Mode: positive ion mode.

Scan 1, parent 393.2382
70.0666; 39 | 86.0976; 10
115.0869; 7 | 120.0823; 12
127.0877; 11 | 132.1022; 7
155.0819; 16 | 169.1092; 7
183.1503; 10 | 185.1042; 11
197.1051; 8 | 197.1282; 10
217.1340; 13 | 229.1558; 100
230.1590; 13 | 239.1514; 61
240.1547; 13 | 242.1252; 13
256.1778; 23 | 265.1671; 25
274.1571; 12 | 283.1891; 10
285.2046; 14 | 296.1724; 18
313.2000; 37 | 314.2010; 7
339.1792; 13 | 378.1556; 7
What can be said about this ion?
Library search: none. No formula scored well. Fragments with one fitting formula: 169.1092 C7H13N4O+, 127.0877 C6H11N2O+, 115.0869 C5H11N2O+, 86.0976 C5H12N+. It comes off at 3.0 min.

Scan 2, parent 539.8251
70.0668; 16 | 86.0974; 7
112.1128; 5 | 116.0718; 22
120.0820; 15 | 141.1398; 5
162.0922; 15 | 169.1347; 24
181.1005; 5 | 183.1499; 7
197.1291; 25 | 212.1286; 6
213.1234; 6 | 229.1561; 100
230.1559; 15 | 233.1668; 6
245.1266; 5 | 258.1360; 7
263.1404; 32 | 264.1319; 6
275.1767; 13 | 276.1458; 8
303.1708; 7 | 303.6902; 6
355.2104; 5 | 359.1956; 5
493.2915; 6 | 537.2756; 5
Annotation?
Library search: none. No formula scored well. Fragments with one fitting formula: 169.1347 C9H17N2O+, 120.0820 C8H10N+, 116.0718 C5H10NO2+, 86.0974 C5H12N+. It comes off at 3.4 min.

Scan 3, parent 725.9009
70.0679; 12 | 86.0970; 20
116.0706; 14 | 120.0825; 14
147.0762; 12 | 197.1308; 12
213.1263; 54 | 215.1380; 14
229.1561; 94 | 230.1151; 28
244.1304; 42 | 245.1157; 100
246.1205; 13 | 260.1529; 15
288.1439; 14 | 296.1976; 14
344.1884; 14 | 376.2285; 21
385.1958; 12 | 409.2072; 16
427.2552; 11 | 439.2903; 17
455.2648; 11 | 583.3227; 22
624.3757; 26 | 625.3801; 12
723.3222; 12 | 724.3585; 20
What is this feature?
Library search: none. No formula scored well. Fragments with one fitting formula: 116.0706 C5H10NO2+, 86.0970 C5H12N+. Commonly read as 86.0970 (leucine or isoleucine immonium), though other structures fit. It comes off at 3.5 min.

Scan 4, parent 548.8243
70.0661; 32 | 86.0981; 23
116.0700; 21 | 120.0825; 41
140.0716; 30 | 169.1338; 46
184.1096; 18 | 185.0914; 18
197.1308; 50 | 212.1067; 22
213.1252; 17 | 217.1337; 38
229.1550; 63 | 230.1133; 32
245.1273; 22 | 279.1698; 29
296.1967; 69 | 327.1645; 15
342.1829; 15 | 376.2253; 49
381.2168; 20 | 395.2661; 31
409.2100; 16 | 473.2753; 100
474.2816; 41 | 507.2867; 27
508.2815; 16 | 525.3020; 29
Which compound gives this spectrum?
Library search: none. No formula scored well. Fragments with one fitting formula: 140.0716 C7H10NO2+, 70.0661 C4H8N+. Commonly read as 70.0661 (proline immonium), though other structures fit. It comes off at 3.6 min.

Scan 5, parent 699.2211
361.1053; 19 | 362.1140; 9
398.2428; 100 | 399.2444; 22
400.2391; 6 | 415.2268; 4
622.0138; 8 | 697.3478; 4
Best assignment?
The ion is C40H36NaO10+. This ion alone may not settle the call. Much of the strong signal is not assigned to this ion. It comes off at 4.4 min.

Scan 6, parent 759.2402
310.1378; 5 | 391.1179; 100 [C21H20NaO6+]
392.1201; 31 | 393.1293; 6 [C30H17O+]
398.2391; 17 | 420.1119; 4
437.1943; 5 | 622.0285; 14
Which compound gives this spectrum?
[2M+Na]+ of C21H20O6; best candidate, uncertain: curcumin, COc1cc(C=CC(=O)CC(=O)C=Cc2ccc(O)c(OC)c2)ccc1O. This ion alone may not settle the call. It comes off at 4.4 min.

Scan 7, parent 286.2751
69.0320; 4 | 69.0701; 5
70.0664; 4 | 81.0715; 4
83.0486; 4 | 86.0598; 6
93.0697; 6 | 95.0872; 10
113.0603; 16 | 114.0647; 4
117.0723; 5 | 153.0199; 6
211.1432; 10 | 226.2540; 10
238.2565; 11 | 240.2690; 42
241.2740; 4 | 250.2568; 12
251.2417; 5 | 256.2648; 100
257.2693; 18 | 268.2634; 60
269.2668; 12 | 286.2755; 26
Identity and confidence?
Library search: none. No formula scored well. Precursor loses CH2O to 256.2648, CH2O2 to 240.2690, C2H4O2 to 226.2540. It comes off at 4.7 min.

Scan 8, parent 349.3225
107.9688; 2 | 109.0772; 2
113.0619; 6 | 147.0822; 2
149.1079; 73 [C9H13N2+] | 150.1141; 11
151.1243; 4 | 159.1204; 1
162.1165; 2 | 163.1259; 2
331.3123; 100 [C22H39N2+] | 332.3162; 18
333.3242; 3 | 349.3229; 19 [C22H41N2O+ precursor]
What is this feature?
C22H41N2O+; most likely C22H40N2O as [M+H]+. No structure assigned. It comes off at 5.2 min.

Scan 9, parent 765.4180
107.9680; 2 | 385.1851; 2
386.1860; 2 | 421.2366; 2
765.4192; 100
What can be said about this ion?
Best ion formula, uncertain: C38H58N6NaO9+. It comes off at 5.2 min.
Chance of each structure for C38H58N6O9 [M+Na]+: 0.11 CCN1CC(C(O)C(CC2CCCCC2)NC(=O)C(Cc2cnc[nH]2)NC(=O)C(CC(=O)N(C)CCOCOCCOC)Cc2ccccc2)OC1=O | 0.89 something else

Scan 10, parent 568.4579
102.0924; 8 [C5H12NO+] | 107.9678; 6
123.1182; 17 [C9H15+] | 132.1024; 4
175.1161; 4 | 176.0656; 5
191.0728; 4 | 237.1087; 4
241.2121; 4 | 253.1046; 4
279.1599; 4 | 310.3123; 13 [C20H40NO+]
311.2956; 29 [C20H39O2+] | 312.2995; 7
313.3006; 7 | 318.9246; 8
368.3531; 100 [C23H46NO2+] | 369.3567; 29
370.3573; 6 | 394.3721; 5 [C25H48NO2+]
568.4579; 30 [C33H62NO6+ precursor]
Annotation?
C33H62NO6+; most likely C33H61NO6 as [M+H]+. No structure assigned. It comes off at 6.4 min.
Chance of each structure for C33H61NO6 [M+H]+: 0.21 CCCCCCCCCCCCCCCCCC(=O)OCCN1C(C)(C)CC(OC(=O)CCC(=O)O)CC1(C)C (in silico) | 0.79 something else

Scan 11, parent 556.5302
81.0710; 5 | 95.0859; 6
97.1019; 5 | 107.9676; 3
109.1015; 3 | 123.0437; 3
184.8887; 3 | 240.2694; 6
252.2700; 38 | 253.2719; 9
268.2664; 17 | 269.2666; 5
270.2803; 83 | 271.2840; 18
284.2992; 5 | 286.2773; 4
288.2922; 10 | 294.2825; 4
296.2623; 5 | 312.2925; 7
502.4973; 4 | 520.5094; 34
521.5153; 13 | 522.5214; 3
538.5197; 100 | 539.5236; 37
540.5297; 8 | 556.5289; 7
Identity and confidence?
The ion is C34H70NO4+. It comes off at 7.5 min.

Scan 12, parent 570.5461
81.0712; 6 [C6H9+] | 95.0850; 6
97.1014; 4 [C7H13+] | 107.9669; 4
109.1014; 4 [C8H13+] | 123.0418; 3
123.1229; 3 | 240.2709; 3
254.2848; 15 [C17H36N+] | 266.2861; 36 [C18H36N+]
267.2906; 11 | 268.2651; 19 [C17H34NO+]
269.2694; 4 | 284.2954; 100 [C18H38NO+]
285.2989; 16 | 286.2746; 3
298.3134; 7 [C19H40NO+] | 302.3075; 11 [C18H40NO2+]
308.2978; 5 [C20H38NO+] | 310.2757; 4
326.3064; 17 [C20H40NO2+] | 516.5086; 5
534.5273; 45 [C35H68NO2+] | 535.5266; 19
552.5374; 93 [C35H70NO3+] | 553.5386; 42
554.5410; 9 | 570.5431; 12 [C35H72NO4+ precursor]
Best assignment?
Tentatively the lipid Cer 35:0;O3 (C35H71NO4, [M+H]+). It comes off at 7.8 min.

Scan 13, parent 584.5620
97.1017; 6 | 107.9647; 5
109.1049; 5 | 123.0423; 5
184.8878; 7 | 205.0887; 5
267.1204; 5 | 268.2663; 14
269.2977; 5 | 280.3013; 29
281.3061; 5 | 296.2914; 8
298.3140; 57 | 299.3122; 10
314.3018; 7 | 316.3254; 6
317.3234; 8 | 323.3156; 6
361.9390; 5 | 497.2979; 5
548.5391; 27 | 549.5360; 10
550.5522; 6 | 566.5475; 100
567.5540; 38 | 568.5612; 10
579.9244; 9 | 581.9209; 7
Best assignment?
Best ion formula, uncertain: C36H74NO4+. This scan alone may not settle the call. It comes off at 8.0 min.

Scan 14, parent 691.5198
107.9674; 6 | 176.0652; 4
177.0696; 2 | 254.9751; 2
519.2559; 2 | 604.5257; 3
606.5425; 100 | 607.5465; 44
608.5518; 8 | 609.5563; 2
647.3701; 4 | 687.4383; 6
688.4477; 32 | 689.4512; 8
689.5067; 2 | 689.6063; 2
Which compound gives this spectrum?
Likely inorganic or metal-containing ion. It comes off at 8.1 min.

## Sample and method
Source: Bacteroides vulgatus
Instrument: impact HD
Preparation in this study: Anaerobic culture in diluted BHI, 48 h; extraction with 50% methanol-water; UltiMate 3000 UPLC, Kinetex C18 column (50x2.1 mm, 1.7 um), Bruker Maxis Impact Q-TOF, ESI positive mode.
Sample metadata: treatment: reference chemical compound mix; strain: ATCC 8482; material: bacterial culture; setting: anaerobic; extract: methanol-water (1:1); medium: diluted BHI; time: 48 h
Title: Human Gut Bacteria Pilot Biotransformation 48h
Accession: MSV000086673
